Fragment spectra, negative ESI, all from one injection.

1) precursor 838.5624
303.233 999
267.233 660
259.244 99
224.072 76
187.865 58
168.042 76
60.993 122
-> C46H81NO10P-; most likely C45H80NO8P as [M+HCOO]-. No structure assigned. This scan alone may not settle the call. (p = 0.90). It comes off at 9.3 min.
Peak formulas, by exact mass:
303.233 = C20H31O2-
259.244 = C19H31-
224.072 = C14H10NO2-
60.993 = CHO3-

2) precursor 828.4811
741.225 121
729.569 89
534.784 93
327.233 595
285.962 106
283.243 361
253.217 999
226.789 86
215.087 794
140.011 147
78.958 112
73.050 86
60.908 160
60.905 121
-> Likely the lipid PS 38:6 (C44H74NO10P, [M+Na-2H]-). This ion alone may not settle the call. (p = 0.89). It comes off at 8.8 min.
Peak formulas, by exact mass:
327.233 = C22H31O2-
283.243 = C21H31-
253.217 = C16H29O2-
215.087 = C17H11-

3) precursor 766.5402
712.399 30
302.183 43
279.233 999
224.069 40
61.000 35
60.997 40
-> C43H77NO8P-; most likely C43H78NO8P as [M-H]-. No structure assigned. (p = 0.98). It comes off at 9.2 min.
Peak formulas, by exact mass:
279.233 = C18H31O2-
Chance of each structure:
CCCCCC=CCC=CCCCCCCCC(=O)OCC(COP(=O)(O)OCCN(C)C)OC(=O)CCCCCCCC=CCC=CCCCCC as [M-H]- (0.20)
CCCCCC=CCC=CCCCCCCCC(=O)OCC(OC(=O)CCCCCCCC=CCC=CCCCCC)OP(=O)(O)OCC[N+](C)(C)C as [M-H]- (0.04)
none of these (0.76)

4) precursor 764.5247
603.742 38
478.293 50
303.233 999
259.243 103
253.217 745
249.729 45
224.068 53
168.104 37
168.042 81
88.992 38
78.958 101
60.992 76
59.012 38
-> C43H75NO8P-; most likely C43H76NO8P as [M-H]-. No structure assigned. Likely class: Glycerophospholipids. (p = 0.95). It comes off at 8.9 min.
Peak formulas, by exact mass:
303.233 = C20H31O2-
259.243 = C19H31-
253.217 = C16H29O2-
Chance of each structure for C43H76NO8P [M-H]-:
CCCCCC=CCC=CCC=CCC=CCCCC(=O)OC(COC(=O)CCCCCCCC=CCCCCCC)COP(=O)(O)OCCN(C)C (0.29)
CCCCCC=CCC=CCC=CCC=CCCCC(=O)OCC(COP(=O)(O)OCCN(C)C)OC(=O)CCCCCCCC=CCCCCCC (0.17)
none of these (0.54)

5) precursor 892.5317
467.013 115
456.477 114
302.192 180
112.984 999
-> The ion is C46H80NNaO12P-. This ion alone may not settle the call. It comes off at 8.9 min.

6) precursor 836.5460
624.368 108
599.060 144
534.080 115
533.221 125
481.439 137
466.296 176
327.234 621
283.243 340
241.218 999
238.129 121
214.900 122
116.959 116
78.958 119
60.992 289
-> Tentative composition C46H79NO10P-. This scan alone may not settle the call. (p = 0.79). It comes off at 9.0 min.
Peak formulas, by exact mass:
624.368 = C33H55NO8P-
466.296 = C22H45NO7P-
327.234 = C22H31O2-
283.243 = C21H31-
241.218 = C15H29O2-

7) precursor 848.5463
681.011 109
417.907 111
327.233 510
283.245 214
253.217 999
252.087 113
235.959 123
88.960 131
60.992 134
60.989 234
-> Likely the lipid PC 38:7 (C46H78NO8P, [M+HCOO]-). This scan alone may not settle the call. (p = 0.71). It comes off at 8.7 min.
Peak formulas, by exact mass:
327.233 = C15H36O5P-
283.245 = C21H31-
253.217 = C16H29O2-

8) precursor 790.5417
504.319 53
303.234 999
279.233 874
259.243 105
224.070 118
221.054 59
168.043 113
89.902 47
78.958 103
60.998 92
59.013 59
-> C45H77NO8P-; most likely C45H78NO8P as [M-H]-. No structure assigned. (p = 0.97). It comes off at 9.1 min.
Peak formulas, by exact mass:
303.234 = C20H31O2-
279.233 = C18H31O2-
259.243 = C19H31-
224.070 = C7H15NO5P-
168.043 = C4H11NO4P-
Chance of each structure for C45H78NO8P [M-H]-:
PE-NMe2(20:4(5Z,8Z,11Z,14Z)/18:2(9Z,12Z)), CCCCCC=CCC=CCC=CCC=CCCCC(=O)OCC(COP(=O)(O)OCCN(C)C)OC(=O)CCCCCCCC=CCC=CCCCCC (0.30)
PE-NMe2(18:2(9Z,12Z)/20:4(5Z,8Z,11Z,14Z)), CCCCCC=CCC=CCC=CCC=CCCCC(=O)OC(COC(=O)CCCCCCCC=CCC=CCCCCC)COP(=O)(O)OCCN(C)C (0.29)
none of these (0.41)

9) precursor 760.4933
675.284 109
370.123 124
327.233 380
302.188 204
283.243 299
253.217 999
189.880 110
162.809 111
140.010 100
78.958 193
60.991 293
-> The ion is C43H71NO8P-. This scan alone may not settle the call. It comes off at 8.9 min.

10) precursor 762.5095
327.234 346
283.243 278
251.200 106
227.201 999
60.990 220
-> Tentative composition C43H73NO8P-. This scan alone may not settle the call. It comes off at 8.5 min.

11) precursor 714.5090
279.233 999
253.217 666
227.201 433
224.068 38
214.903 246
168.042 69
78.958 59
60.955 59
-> C39H73NO8P-; most likely C39H74NO8P as [M-H]-. No structure assigned. (p = 0.92). It comes off at 8.9 min.
Peak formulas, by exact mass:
279.233 = C18H31O2-
253.217 = C16H29O2-
Chance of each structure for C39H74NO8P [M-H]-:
CCCCCCC=CCCCCCCCC(=O)OCC(COP(=O)(O)OCCN(C)C)OC(=O)CCCCCCCC=CCCCCCC (0.22)
none of these (0.78)

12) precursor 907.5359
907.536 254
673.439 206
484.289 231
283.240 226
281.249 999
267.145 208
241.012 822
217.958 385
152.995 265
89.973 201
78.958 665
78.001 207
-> Tentative composition C49H80O13P-. This scan alone may not settle the call. It comes off at 8.8 min.

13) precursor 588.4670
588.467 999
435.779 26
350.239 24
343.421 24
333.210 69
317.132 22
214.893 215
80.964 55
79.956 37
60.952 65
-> The ion is C33H66NO5S-. This scan alone may not settle the call. It comes off at 8.9 min.

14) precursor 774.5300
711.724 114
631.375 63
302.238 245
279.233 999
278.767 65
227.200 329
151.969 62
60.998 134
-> A weak lead: PE 34:2, C39H74NO8P, [M+CH3COO]-. This ion alone may not settle the call. (p = 0.59). It comes off at 9.0 min.
Peak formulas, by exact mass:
279.233 = C18H31O2-

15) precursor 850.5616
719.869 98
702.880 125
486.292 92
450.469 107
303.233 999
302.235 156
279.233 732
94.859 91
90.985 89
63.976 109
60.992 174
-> The ion is C47H81NO10P-. It comes off at 9.0 min.

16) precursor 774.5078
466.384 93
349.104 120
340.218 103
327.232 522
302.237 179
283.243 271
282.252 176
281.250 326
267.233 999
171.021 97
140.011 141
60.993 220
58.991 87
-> Tentative composition C42H74NNaO8P-. It comes off at 9.3 min.
Peak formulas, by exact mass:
283.243 = C21H31-
281.250 = C18H33O2-
267.233 = C17H31O2-
171.021 = C5H9NaO3P-
60.993 = CHO3-

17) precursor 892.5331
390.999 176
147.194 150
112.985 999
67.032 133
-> The ion is C46H80NNaO12P-. This ion alone may not settle the call. It comes off at 8.5 min.

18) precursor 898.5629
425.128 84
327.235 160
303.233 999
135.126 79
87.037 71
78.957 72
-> Likely the lipid PC 42:10 (C50H80NO8P, [M+HCOO]-). (p = 0.76). It comes off at 8.6 min.
Peak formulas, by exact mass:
327.235 = C22H31O2-
303.233 = C20H31O2-

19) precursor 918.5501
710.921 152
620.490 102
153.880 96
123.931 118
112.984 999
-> The ion is C48H82NNaO12P-. This ion alone may not settle the call. It comes off at 9.0 min.

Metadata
Source: Mus musculus
MS platform: Thermo Q Exactive HF-X Orbitrap
Study design: Mice carrying the p53 K316P mutation, which shifts p53 toward the cytoplasm, show higher liver lipid levels. Liver lipidomics compared four wild type and four K316P mutant mice to probe the mechanism.
Genotype: p53 K316P mutant
Method: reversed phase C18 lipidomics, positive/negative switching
Strain: C57BL/6J
Material: liver
Extract: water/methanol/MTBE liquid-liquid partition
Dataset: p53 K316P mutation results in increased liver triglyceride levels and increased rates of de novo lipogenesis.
